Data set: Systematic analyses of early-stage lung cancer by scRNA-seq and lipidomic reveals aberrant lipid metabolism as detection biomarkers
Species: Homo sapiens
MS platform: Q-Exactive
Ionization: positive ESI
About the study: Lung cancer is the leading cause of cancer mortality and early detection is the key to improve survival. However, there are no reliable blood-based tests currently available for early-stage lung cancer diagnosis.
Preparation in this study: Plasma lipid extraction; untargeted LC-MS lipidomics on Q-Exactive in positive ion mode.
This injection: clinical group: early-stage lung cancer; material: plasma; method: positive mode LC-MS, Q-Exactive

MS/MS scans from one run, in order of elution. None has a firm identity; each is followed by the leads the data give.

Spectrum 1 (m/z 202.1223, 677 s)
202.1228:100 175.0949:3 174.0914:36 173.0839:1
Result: [M+H]+ of C13H15NO; best candidate, uncertain: 6-ethoxy-2,4-dimethylquinoline, CCOc1ccc2nc(C)cc(C)c2c1.
Peak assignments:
m/z 174.0914 C11H12NO+
m/z 202.1228 precursor
Possible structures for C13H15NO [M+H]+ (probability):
6-ethoxy-2,4-dimethylquinoline, CCOc1ccc2nc(C)cc(C)c2c1 (67%)
something else (33%)

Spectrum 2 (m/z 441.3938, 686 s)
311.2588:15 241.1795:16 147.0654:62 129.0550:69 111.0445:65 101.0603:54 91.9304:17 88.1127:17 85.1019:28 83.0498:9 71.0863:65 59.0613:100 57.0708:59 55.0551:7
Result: Likely formula C27H52O4 ([M+H]+, ion C27H53O4+).
Peak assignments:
m/z 55.0551 C4H7+
m/z 57.0708 C4H9+
m/z 71.0863 C5H11+
m/z 83.0498 C5H7O+
m/z 85.1019 C6H13+
m/z 101.0603 C5H9O2+
m/z 111.0445 C6H7O2+
m/z 129.0550 C6H9O3+
m/z 147.0654 C6H11O4+
m/z 241.1795 C14H25O3+
m/z 311.2588 C19H35O3+
Possible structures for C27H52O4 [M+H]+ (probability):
CCCCCCCCCCCCCOC(=O)CCCCC(=O)OCCCCCCCC (in silico) (14%)
something else (86%)

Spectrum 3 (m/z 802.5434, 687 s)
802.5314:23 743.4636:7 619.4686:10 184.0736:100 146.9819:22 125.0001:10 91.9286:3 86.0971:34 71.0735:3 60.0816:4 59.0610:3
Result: A weak lead: PC 38:8, C46H76NO8P, [M+H]+. A better scan would help confirm this.
Peak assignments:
m/z 60.0816 C3H10N+
m/z 86.0971 C5H12N+
m/z 125.0001 C2H6O4P+
m/z 743.4636 C43H68O8P+

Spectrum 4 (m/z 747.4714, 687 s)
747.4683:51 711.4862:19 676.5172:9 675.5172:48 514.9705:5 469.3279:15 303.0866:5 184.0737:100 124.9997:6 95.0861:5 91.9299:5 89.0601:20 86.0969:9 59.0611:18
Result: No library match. No formula scored well. Low-mass fragments fit 95.0861 C7H11+, 89.0601 C4H9O2+, 86.0969 C5H12N+, 59.0611 C2H7N2+.

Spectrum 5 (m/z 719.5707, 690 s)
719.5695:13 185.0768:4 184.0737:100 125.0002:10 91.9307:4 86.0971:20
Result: Likely formula C39H79N2O7P ([M+H]+, ion C39H80N2O7P+).
Peak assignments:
m/z 86.0971 C5H12N+
m/z 125.0002 C2H6O4P+
m/z 719.5695 precursor

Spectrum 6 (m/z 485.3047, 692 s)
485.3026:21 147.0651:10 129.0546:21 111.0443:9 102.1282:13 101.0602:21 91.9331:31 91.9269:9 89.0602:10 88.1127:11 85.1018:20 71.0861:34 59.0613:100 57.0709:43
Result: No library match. Ranked ion formulas (unconfirmed): C25H45N2O5S+ (73% of fragment height). Low-mass fragments fit 102.1282 C6H16N+, 89.0602 C4H9O2+, 88.1127 C5H14N+, 85.1018 C6H13+, 71.0861 C5H11+, 59.0613 C2H7N2+, 57.0709 C4H9+.

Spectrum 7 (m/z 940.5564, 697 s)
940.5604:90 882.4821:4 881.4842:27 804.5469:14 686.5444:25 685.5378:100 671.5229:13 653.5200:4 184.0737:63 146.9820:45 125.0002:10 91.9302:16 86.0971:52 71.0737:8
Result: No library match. No formula scored well. Mass differences fit C3H9N to 881.4842. Low-mass fragments fit 86.0971 C5H12N+.

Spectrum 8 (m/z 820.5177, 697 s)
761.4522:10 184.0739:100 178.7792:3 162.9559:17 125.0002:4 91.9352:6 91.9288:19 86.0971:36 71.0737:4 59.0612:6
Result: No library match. No formula scored well. Low-mass fragments fit 86.0971 C5H12N+, 59.0612 C2H7N2+.

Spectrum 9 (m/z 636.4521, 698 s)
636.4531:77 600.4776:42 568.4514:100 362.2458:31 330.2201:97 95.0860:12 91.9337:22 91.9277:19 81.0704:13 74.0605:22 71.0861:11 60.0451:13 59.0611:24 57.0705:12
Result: Tentative composition C35H68Cl2NO4+.
Peak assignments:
m/z 57.0705 C4H9+
m/z 60.0451 C2H6NO+
m/z 71.0861 C5H11+
m/z 74.0605 C3H8NO+
m/z 81.0704 C6H9+
m/z 95.0860 C7H11+
m/z 330.2201 C18H33ClNO2+
m/z 362.2458 C19H37ClNO3+
m/z 568.4514 C34H63ClNO3+
m/z 600.4776 C35H67ClNO4+
m/z 636.4531 precursor

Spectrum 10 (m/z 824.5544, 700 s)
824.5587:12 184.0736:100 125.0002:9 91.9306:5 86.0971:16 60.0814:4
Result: Probably PC 36:2, C44H84NO8P, as [M+K]+. This ion alone may not settle the call.
Peak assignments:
m/z 86.0971 C5H12N+
m/z 824.5587 precursor

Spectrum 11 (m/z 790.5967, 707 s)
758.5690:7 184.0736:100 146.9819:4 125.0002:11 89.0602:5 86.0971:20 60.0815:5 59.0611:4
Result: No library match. No formula scored well. Low-mass fragments fit 89.0602 C4H9O2+, 86.0971 C5H12N+.

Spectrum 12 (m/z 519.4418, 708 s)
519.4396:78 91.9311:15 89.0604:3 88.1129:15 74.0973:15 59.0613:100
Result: Composition C31H60NaO4+; not identified further. This ion alone may not settle the call. Much of the strong signal is not assigned to this ion.

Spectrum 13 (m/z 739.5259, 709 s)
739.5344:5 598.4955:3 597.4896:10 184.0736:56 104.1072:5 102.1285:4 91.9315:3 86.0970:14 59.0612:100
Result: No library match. No formula scored well. Low-mass fragments fit 86.0970 C5H12N+, 59.0612 C2H7N2+.

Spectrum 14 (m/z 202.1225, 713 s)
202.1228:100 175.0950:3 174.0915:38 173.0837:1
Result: [M+H]+ of C13H15NO; best candidate, uncertain: 6-ethoxy-2,4-dimethylquinoline, CCOc1ccc2nc(C)cc(C)c2c1.
Peak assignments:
m/z 174.0915 C11H12NO+
m/z 202.1228 precursor
Possible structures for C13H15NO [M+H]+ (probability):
6-ethoxy-2,4-dimethylquinoline, CCOc1ccc2nc(C)cc(C)c2c1 (67%)
something else (33%)

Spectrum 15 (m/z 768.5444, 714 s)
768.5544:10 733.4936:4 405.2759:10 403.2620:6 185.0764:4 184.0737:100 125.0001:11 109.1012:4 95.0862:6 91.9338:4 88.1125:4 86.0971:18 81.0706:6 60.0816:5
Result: Tentative composition C41H78NNaO8P+. What was isolated is the M+2 isotope of that ion.

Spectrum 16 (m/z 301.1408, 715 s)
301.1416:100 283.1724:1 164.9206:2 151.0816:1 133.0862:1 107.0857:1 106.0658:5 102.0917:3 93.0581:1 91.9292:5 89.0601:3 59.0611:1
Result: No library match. No formula scored well. Low-mass fragments fit 107.0857 C8H11+, 106.0658 C7H8N+, 89.0601 C4H9O2+, 59.0611 C2H7N2+.

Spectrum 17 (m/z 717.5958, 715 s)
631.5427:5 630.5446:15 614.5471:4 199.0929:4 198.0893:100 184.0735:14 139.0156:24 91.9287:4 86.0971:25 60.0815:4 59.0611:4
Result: Tentative composition C40H82N2O6P+. A better scan would help confirm this.
Peak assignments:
m/z 60.0815 C3H10N+
m/z 86.0971 C5H12N+
m/z 198.0893 C6H17NO4P+

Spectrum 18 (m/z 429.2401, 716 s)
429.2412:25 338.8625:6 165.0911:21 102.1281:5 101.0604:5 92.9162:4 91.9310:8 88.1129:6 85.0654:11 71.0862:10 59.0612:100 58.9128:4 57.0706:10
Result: Tentative composition C24H38KO4+. A better scan would help confirm this. Much of the strong signal is not assigned to this ion.

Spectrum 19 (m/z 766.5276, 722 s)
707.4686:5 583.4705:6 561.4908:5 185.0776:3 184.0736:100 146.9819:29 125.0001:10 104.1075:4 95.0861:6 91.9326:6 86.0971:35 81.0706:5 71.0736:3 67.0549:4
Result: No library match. No formula scored well. Low-mass fragments fit 95.0861 C7H11+, 86.0971 C5H12N+, 81.0706 C6H9+.

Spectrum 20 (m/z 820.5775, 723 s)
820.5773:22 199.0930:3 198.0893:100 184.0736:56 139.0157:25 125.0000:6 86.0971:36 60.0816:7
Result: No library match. No formula scored well. Low-mass fragments fit 86.0971 C5H12N+, 60.0816 C3H10N+.

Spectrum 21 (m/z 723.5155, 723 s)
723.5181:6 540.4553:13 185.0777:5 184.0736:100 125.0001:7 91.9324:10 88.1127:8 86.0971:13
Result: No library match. No formula scored well. Low-mass fragments fit 88.1127 C5H14N+, 86.0971 C5H12N+.

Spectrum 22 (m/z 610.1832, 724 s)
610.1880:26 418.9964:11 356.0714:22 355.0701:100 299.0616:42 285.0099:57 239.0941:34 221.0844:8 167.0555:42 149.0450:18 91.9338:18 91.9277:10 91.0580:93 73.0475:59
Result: Reads as siloxane background ion.

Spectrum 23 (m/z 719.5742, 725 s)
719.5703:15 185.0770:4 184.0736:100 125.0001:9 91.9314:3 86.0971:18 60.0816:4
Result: Likely formula C39H79N2O7P ([M+H]+, ion C39H80N2O7P+).
Peak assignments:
m/z 86.0971 C5H12N+
m/z 125.0001 C2H6O4P+
m/z 719.5703 precursor

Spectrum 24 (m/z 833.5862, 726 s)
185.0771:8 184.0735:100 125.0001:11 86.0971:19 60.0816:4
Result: Probably PC 40:7, C48H82NO8P, as [M+H]+. What was isolated is the M+1 isotope of that ion.

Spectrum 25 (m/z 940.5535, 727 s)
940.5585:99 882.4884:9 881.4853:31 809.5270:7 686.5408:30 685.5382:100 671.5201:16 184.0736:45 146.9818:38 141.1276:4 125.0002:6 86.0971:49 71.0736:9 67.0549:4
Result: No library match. No formula scored well. Mass differences fit C3H9N to 881.4853. Low-mass fragments fit 86.0971 C5H12N+.

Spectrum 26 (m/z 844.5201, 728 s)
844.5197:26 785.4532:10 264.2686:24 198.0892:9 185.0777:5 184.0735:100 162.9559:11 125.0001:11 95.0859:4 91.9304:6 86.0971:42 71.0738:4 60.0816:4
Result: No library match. No formula scored well. Mass differences fit C3H9N to 785.4532. Low-mass fragments fit 86.0971 C5H12N+.

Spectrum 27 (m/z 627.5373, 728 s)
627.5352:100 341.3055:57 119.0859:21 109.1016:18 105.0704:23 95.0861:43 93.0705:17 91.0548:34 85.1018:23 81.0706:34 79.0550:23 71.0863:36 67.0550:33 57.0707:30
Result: Tentative composition C41H71O4+.
Peak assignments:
m/z 57.0707 C4H9+
m/z 67.0550 C5H7+
m/z 71.0863 C5H11+
m/z 79.0550 C6H7+
m/z 81.0706 C6H9+
m/z 85.1018 C6H13+
m/z 91.0548 C7H7+
m/z 93.0705 C7H9+
m/z 95.0861 C7H11+
m/z 105.0704 C8H9+
m/z 109.1016 C8H13+
m/z 119.0859 C9H11+
m/z 341.3055 C21H41O3+
m/z 627.5352 precursor

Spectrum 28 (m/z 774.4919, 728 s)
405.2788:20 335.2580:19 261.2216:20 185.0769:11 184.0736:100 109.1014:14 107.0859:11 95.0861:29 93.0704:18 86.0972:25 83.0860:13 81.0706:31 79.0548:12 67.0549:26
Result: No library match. No formula scored well. Low-mass fragments fit 109.1014 C8H13+, 107.0859 C8H11+, 95.0861 C7H11+, 93.0704 C7H9+, 86.0972 C5H12N+, 83.0860 C6H11+, 81.0706 C6H9+, 79.0548 C6H7+, 67.0549 C5H7+.

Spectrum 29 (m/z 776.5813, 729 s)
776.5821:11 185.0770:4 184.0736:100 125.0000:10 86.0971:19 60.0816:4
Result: Likely formula C42H82NO9P ([M+H]+, ion C42H83NO9P+). Likely class: Glycerophospholipids.
Peak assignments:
m/z 86.0971 C5H12N+
m/z 125.0000 C2H6O4P+
m/z 776.5821 precursor
